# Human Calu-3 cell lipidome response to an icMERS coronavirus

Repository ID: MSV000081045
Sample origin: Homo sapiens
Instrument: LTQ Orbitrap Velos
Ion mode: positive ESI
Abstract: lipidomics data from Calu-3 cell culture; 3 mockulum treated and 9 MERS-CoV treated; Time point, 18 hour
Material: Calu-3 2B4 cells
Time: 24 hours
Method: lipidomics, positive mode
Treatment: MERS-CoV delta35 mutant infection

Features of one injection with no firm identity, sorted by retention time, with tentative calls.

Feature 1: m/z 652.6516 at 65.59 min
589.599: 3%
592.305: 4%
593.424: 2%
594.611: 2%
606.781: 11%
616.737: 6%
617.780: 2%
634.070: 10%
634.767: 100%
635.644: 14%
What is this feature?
Reads as inorganic or metal-containing ion. Confidence 0.65.

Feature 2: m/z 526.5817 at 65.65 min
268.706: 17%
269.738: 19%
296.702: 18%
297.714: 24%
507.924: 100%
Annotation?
Reads as inorganic or metal-containing ion. Confidence 0.80.

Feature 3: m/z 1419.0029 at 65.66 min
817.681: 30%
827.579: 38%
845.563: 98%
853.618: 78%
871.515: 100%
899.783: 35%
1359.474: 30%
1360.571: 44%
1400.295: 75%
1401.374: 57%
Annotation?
Tentative composition C77H146NO17P2+. Much of the strong signal is not assigned to this ion.

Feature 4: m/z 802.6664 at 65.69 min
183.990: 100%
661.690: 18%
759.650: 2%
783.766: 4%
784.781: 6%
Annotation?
Tentative composition C46H93NO7P+. This scan alone may not settle the call.

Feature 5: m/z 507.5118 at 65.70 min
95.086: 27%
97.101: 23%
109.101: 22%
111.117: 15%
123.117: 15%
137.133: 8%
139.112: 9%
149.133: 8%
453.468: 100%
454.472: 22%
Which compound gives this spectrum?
Tentative composition C34H67O2+. Confidence 0.52.
Assigned peaks: 453.468 C30H61O2+ loss of C4H6 | 149.133 C11H17+ | 139.112 C9H15O+ | 137.133 C10H17+ | 123.117 C9H15+ | 111.117 C8H15+ | 109.101 C8H13+ | 97.101 C7H13+ | 95.086 C7H11+

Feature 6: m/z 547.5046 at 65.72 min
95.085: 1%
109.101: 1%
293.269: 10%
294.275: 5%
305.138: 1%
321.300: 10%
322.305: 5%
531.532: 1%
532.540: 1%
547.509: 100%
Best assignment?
Tentative composition C34H68NaO3+. This ion alone may not settle the call.

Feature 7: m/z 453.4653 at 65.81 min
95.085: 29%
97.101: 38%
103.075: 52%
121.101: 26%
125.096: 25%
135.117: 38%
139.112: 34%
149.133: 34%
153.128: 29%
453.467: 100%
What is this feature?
[M+H]+ of C30H60O2; a weak lead is methyl nonacosanoate, CCCCCCCCCCCCCCCCCCCCCCCCCCCCC(=O)OC or something close to it. Likely class: Fatty Acyls. Confidence 0.51.
Chance of each structure for C30H60O2 [M+H]+: methyl nonacosanoate, CCCCCCCCCCCCCCCCCCCCCCCCCCCCC(=O)OC 0.37 | ethyl octacosanoate, CCCCCCCCCCCCCCCCCCCCCCCCCCCC(=O)OCC 0.06 | Octyl docosanoate, CCCCCCCCCCCCCCCCCCCCCC(=O)OCCCCCCCC 0.04 | something else 0.53
Assigned peaks: 453.467 C30H61O2+ (precursor) | 153.128 C10H17O+ | 149.133 C11H17+ | 139.112 C9H15O+ | 135.117 C10H15+ | 125.096 C8H13O+ | 121.101 C9H13+ | 103.075 C5H11O2+ | 97.101 C7H13+ | 95.085 C7H11+

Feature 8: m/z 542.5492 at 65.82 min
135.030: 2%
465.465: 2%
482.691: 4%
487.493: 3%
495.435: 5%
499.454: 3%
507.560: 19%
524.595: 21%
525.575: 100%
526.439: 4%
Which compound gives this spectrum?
Tentative composition C34H72NO3+. Much of the strong signal is not assigned to this ion.

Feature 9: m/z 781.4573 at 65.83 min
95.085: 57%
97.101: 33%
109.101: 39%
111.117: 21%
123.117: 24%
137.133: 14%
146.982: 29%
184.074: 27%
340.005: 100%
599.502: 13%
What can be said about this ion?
By mass alone: 137.133 C10H17+, 123.117 C9H15+, 111.117 C8H15+, 109.101 C8H13+, 97.101 C7H13+, 95.085 C7H11+.

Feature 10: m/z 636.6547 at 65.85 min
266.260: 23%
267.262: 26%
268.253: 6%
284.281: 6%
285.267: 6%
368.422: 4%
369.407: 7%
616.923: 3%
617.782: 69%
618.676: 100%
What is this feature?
Tentative composition C42H84NO2+. What was isolated is the M+2 isotope of that ion.

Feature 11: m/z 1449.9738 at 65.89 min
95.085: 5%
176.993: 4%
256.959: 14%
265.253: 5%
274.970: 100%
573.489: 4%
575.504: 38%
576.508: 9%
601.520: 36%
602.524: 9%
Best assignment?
Tentative composition C79H144NaO17P2+. Confidence 0.64.
Assigned peaks: 274.970 C3H10NaO9P2+ | 265.253 C18H33O+ | 256.959 C3H8NaO8P2+ | 176.993 C3H7NaO5P+ | 95.085 C7H11+

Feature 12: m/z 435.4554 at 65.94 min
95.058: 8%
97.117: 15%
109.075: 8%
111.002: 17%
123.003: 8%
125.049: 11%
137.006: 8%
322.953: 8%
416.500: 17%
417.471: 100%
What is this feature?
Ion formula C30H59O+; adduct and structure open. This scan alone may not settle the call. Much of the strong signal is not assigned to this ion.

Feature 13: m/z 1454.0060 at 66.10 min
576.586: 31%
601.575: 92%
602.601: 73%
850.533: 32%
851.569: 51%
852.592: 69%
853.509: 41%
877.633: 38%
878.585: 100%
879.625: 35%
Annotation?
Tentative composition C81H147O17P2+. This ion alone may not settle the call. Much of the strong signal is not assigned to this ion.

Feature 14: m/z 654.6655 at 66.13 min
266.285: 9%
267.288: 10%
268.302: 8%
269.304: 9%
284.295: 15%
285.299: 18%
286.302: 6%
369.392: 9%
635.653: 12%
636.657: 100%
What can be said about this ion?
Tentative composition C42H86NO3+. What was isolated is the M+2 isotope of that ion.

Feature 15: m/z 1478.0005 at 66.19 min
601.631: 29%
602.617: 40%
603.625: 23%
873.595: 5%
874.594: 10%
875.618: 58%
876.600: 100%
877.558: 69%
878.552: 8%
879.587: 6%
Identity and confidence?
Tentative composition C81H148NaO17P2+. This scan alone may not settle the call. Much of the strong signal is not assigned to this ion.

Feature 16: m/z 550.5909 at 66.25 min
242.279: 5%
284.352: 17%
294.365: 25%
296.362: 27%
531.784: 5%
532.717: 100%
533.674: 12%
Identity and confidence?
Ion formula C37H76NO+; adduct and structure open. This scan alone may not settle the call.

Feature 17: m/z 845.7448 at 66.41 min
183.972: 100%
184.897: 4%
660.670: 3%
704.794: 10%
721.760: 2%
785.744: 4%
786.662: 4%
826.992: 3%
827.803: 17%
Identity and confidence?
Tentative composition C49H102N2O6P+. This scan alone may not settle the call.

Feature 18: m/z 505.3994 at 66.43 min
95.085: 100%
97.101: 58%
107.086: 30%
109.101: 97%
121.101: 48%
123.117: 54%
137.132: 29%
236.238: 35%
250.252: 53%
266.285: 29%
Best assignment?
Formula candidates: C30H53N2O4+ (score 0.65, explains 85%). The first would be C30H52N2O4 as [M+H]+. Assuming C30H53N2O4+: assigned ions: 266.285 C18H36N+, 250.252 C17H32N+, 236.238 C16H30N+, 137.132 C10H17+, 123.117 C9H15+, 121.101 C9H13+, 109.101 C8H13+, 107.086 C8H11+, 97.101 C7H13+, 95.085 C7H11+.

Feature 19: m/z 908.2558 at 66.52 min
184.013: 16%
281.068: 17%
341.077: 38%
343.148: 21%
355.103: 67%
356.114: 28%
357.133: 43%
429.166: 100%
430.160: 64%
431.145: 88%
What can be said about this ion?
Reads as siloxane background ion. This scan alone may not settle the call. Confidence 0.93.

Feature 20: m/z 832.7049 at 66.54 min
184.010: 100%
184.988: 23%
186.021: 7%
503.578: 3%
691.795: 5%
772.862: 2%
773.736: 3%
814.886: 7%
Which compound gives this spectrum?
Tentative composition C48H97NO7P+. What was isolated is the M+2 isotope of that ion.

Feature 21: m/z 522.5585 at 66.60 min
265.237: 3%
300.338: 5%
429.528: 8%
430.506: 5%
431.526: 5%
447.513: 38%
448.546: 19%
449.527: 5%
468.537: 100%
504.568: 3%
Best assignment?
Reads as inorganic or metal-containing ion. Confidence 0.65.

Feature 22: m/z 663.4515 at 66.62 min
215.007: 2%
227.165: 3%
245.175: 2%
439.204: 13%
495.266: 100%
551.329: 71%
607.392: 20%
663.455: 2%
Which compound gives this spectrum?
[M+H]+ of C42H63O4P; probably Tris(2,4-di-tert-butylphenyl)phosphate, CC(C)(C)c1ccc(OP(=O)(Oc2ccc(C(C)(C)C)cc2C(C)(C)C)Oc2ccc(C(C)(C)C)cc2C(C)(C)C)c(C(C)(C)C)c1 or a near isomer. Likely class: Organic phosphoric acids and derivatives. Confidence 0.75.
Chance of each structure for C42H63O4P [M+H]+: Tris(2,4-di-tert-butylphenyl)phosphate, CC(C)(C)c1ccc(OP(=O)(Oc2ccc(C(C)(C)C)cc2C(C)(C)C)Oc2ccc(C(C)(C)C)cc2C(C)(C)C)c(C(C)(C)C)c1 0.40 | tris(3,5-ditert-butylphenyl) phosphate, CC(C)(C)c1cc(OP(=O)(Oc2cc(C(C)(C)C)cc(C(C)(C)C)c2)Oc2cc(C(C)(C)C)cc(C(C)(C)C)c2)cc(C(C)(C)C)c1 0.04 | something else 0.56
Assigned peaks: 663.455 C42H64O4P+ (precursor) | 607.392 C38H56O4P+ loss of C4H8 | 551.329 C34H48O4P+ | 495.266 C30H40O4P+ | 439.204 C26H32O4P+

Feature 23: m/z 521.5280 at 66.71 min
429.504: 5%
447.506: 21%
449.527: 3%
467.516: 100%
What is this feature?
Reads as inorganic or metal-containing ion. This scan alone may not settle the call. Confidence 0.78.

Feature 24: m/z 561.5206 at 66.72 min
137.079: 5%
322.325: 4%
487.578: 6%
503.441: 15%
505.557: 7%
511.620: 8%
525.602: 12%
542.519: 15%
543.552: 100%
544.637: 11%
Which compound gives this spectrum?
Tentative composition C35H70NaO3+. This ion alone may not settle the call.

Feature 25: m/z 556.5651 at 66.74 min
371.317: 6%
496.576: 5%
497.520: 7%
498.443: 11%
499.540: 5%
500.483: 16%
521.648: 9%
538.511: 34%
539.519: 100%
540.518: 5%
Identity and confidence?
Tentative composition C35H74NO3+. Much of the strong signal is not assigned to this ion.

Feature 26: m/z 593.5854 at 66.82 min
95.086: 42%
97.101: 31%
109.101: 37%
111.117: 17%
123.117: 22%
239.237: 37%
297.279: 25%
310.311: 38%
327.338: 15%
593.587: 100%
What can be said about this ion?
Tentative composition C39H77O3+. This scan alone may not settle the call. Confidence 0.71.
Assigned peaks: 593.587 C39H77O3+ (precursor) | 297.279 C19H37O2+ | 239.237 C16H31O+ | 123.117 C9H15+ | 111.117 C8H15+ | 109.101 C8H13+ | 97.101 C7H13+ | 95.086 C7H11+

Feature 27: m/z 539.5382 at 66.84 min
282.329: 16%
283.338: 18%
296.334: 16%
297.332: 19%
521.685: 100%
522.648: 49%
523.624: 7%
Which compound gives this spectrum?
Tentative composition C35H71O3+. This ion alone may not settle the call.

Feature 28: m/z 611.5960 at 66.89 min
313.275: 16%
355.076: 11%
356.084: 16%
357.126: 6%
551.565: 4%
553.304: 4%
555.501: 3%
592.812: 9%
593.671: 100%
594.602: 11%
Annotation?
Ion formula C39H79O4+; adduct and structure open. This scan alone may not settle the call.

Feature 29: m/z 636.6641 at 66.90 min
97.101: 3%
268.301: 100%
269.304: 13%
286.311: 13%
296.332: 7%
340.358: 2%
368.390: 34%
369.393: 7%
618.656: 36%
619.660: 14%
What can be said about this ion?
[M+H]+ of C42H85NO2; a weak lead is N-[(2S,3R)-3-hydroxyoctadecan-2-yl]tetracosanamide, CCCCCCCCCCCCCCCCCCCCCCCC(=O)NC(C)C(O)CCCCCCCCCCCCCCC or something close to it. Confidence 0.51.
Chance of each structure for C42H85NO2 [M+H]+: N-[(2S,3R)-3-hydroxyoctadecan-2-yl]tetracosanamide, CCCCCCCCCCCCCCCCCCCCCCCC(=O)NC(C)C(O)CCCCCCCCCCCCCCC 0.51 | N-(1-hydroxyoctadecan-2-yl)tetracosanamide, CCCCCCCCCCCCCCCCCCCCCCCC(=O)NC(CO)CCCCCCCCCCCCCCCC 0.05 | something else 0.44
Assigned peaks: 618.656 C42H84NO+ loss of H2O | 368.390 C24H50NO+ | 296.332 C20H42N+ | 286.311 C18H40NO+ | 268.301 C18H38N+

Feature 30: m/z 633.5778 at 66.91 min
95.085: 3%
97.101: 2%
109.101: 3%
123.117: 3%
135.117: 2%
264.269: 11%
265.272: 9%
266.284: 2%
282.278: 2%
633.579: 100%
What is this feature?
Tentative composition C39H78NaO4+. This ion alone may not settle the call.

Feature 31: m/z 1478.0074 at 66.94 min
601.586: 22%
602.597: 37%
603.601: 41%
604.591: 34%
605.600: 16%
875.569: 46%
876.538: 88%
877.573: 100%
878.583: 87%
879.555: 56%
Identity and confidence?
Tentative composition C81H148NaO17P2+. This scan alone may not settle the call. Much of the strong signal is not assigned to this ion.

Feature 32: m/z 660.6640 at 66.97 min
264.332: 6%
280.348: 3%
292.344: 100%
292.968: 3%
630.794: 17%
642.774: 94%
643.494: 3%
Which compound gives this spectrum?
Tentative composition C44H86NO2+. This scan alone may not settle the call. Much of the strong signal is not assigned to this ion.

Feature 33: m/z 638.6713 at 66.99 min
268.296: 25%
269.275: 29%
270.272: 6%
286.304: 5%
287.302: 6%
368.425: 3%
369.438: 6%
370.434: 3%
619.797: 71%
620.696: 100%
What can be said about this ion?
Tentative composition C42H86NO2+. What was isolated is the M+2 isotope of that ion.

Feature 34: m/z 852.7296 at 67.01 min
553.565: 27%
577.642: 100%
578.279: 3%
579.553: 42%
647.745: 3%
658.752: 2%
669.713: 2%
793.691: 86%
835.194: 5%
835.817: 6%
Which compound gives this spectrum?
Tentative composition C51H98NO8+. This scan alone may not settle the call.
